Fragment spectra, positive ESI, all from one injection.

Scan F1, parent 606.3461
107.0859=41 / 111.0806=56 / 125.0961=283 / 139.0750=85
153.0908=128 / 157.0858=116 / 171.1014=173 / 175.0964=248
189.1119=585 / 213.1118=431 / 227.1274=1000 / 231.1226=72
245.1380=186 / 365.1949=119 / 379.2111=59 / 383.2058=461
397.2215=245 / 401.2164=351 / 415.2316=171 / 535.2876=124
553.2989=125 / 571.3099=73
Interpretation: Small ions: 125.0961 C8H13O+, 111.0806 C7H11O+. Formula: undetermined. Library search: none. Elutes at 4.6 min.

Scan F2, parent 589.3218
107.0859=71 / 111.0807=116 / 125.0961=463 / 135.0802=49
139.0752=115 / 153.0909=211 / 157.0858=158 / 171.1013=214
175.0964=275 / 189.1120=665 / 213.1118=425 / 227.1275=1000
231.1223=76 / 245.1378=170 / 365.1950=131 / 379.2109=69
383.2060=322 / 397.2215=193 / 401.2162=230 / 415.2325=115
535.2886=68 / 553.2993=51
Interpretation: Small ions: 125.0961 C8H13O+, 111.0807 C7H11O+, 107.0859 C8H11+. Formula: undetermined. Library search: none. Elutes at 4.6 min.

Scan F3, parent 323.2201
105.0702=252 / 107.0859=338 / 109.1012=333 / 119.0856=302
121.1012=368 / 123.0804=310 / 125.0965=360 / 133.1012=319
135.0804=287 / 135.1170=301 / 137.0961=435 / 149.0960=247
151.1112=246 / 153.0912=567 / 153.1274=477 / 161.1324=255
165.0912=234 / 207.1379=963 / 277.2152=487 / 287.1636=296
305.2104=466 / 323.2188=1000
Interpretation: Small ions: 161.1324 C12H17+, 153.1274 C10H17O+, 149.0960 C10H13O+, 137.0961 C9H13O+, 135.1170 C10H15+, 135.0804 C9H11O+, 133.1012 C10H13+, 125.0965 C8H13O+, 123.0804 C8H11O+, 119.0856 C9H11+, 109.1012 C8H13+, 107.0859 C8H11+, 105.0702 C8H9+. Formula: undetermined. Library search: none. Elutes at 4.6 min.

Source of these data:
Organisms in the study include: Homo sapiens, Felis catus
Mass spectrometer: qExactive
Extract: 70% methanol swab extract
Method: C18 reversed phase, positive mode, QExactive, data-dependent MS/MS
Project: Fermentation Festival Samples GNPS
Accession: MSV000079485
